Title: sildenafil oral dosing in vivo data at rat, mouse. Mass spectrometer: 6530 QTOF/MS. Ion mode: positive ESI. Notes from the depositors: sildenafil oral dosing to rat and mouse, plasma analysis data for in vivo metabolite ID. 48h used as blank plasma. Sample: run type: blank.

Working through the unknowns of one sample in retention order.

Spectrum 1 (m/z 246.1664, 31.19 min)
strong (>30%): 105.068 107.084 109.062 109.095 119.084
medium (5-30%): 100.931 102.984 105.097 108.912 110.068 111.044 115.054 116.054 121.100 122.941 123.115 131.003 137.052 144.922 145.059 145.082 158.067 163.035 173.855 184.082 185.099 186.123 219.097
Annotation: Unknown.

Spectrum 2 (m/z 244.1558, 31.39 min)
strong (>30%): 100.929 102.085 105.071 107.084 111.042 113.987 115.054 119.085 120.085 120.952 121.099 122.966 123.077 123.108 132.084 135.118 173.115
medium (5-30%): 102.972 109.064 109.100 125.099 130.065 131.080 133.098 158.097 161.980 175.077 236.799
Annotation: Unassigned.

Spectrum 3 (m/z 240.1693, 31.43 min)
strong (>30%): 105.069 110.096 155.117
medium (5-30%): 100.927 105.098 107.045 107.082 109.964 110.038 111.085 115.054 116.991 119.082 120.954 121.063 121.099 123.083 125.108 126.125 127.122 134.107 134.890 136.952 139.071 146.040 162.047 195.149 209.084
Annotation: Small ions: 125.108 C7H13N2+, 110.096 C7H12N+, 105.069 C8H9+.

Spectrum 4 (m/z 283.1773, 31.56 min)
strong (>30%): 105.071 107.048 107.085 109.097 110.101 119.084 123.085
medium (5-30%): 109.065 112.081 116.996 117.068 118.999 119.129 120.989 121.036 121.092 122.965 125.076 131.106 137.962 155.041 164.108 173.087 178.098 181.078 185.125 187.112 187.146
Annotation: Small ions: 119.129 C4H15N4+, 109.065 C7H9O+, 107.085 C8H11+.

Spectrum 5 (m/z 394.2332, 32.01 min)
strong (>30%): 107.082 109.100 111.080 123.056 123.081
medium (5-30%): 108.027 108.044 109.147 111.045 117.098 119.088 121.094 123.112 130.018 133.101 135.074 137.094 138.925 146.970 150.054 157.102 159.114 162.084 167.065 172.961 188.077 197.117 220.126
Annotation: Small ions: 133.101 C10H13+, 123.056 C6H7N2O+, 111.045 C6H7O2+, 108.044 C6H6NO+.

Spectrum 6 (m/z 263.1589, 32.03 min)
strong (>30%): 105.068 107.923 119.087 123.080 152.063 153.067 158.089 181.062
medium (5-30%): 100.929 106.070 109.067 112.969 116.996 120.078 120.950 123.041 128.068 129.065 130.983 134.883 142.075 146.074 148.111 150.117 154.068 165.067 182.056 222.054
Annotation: Unknown.

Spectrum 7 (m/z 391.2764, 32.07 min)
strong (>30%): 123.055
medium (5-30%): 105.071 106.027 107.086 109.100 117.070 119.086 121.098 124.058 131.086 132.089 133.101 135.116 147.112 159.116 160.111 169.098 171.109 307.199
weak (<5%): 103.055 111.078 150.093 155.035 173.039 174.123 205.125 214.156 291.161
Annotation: Small ions: 133.101 C10H13+, 131.086 C10H11+, 123.055 C6H7N2O+, 119.086 C9H11+, 117.070 C9H9+, 107.086 C8H11+.

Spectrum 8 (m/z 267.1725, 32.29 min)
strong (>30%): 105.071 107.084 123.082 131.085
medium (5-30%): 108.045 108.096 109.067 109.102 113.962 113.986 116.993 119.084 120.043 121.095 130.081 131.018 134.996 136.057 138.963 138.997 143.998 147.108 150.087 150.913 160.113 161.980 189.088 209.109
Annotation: Small ions: 109.102 C8H13+, 108.045 C6H6NO+.

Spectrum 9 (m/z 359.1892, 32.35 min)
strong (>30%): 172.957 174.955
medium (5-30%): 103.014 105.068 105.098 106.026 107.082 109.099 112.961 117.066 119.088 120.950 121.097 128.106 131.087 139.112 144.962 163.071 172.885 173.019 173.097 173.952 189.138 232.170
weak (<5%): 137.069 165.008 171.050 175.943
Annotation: Small ions: 121.097 C4H13N2O2+, 117.066 C4H9N2O2+, 107.082 C3H11N2O2+.

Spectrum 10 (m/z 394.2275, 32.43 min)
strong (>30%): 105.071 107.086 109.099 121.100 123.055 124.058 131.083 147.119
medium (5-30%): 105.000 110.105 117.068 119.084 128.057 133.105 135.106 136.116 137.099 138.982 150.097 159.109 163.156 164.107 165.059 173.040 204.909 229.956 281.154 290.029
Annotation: Small ions: 164.107 C10H14NO+, 163.156 C6H19N4O+, 123.055 C6H7N2O+, 107.086 C8H11+.

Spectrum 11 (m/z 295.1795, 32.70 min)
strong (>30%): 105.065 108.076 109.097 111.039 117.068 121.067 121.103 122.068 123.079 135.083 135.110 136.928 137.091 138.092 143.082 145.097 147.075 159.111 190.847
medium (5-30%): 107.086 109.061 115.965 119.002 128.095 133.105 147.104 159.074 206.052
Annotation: Small ions: 145.097 C6H13N2O2+, 107.086 C8H11+.

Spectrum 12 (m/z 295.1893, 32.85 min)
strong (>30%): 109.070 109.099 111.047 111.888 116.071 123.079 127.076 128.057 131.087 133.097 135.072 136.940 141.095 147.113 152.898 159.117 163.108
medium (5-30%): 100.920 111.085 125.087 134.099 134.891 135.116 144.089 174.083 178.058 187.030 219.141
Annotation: Small ions: 147.113 C6H15N2O2+, 133.097 C5H13N2O2+, 127.076 C7H11O2+, 116.071 C5H10NO2+.

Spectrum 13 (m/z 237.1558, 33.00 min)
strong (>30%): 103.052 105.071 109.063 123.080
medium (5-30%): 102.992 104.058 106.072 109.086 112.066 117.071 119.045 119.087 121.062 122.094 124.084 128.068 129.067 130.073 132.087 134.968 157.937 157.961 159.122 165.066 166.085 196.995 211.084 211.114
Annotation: Not annotated.

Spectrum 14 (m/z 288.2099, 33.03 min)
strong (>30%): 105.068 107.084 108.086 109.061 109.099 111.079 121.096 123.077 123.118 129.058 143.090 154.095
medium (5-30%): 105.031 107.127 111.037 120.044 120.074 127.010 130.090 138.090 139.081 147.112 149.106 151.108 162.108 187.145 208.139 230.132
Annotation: No confident match or formula.

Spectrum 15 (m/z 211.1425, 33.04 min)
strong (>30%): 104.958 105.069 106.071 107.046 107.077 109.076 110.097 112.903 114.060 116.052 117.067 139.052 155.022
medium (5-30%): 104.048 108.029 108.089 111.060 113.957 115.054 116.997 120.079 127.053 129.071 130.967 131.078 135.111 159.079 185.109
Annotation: Precursor loses C3H9NO2 to 120.079. Small ions: 110.097 C7H12N+, 109.076 C6H9N2+.

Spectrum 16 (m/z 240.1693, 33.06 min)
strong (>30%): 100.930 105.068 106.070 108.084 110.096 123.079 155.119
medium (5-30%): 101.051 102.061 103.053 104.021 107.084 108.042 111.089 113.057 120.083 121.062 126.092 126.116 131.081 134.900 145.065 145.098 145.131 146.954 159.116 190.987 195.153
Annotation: Small ions: 131.081 C5H11N2O2+, 126.092 C7H12NO+, 110.096 C7H12N+.

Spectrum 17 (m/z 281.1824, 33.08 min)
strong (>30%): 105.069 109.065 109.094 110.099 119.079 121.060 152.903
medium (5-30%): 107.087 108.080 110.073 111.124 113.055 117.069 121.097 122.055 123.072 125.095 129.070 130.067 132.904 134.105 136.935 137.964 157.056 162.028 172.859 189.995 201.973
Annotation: Small ions: 121.097 C4H13N2O2+.

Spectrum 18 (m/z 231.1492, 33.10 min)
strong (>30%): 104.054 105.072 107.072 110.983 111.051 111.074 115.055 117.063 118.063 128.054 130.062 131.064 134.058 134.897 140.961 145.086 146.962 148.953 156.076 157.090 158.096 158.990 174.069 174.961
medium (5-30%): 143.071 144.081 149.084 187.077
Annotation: Tentative composition C14H19N2O+. The call may need more than this one scan. Some main peaks are unassigned, so the spectrum may be mixed.

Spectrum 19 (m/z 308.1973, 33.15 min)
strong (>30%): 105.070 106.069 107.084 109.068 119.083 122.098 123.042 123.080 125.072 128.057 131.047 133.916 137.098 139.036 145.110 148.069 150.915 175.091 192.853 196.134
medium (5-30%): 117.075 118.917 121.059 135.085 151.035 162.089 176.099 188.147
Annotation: Tentative composition C16H26N3O3+. Some main peaks are unassigned, so the spectrum may be mixed.
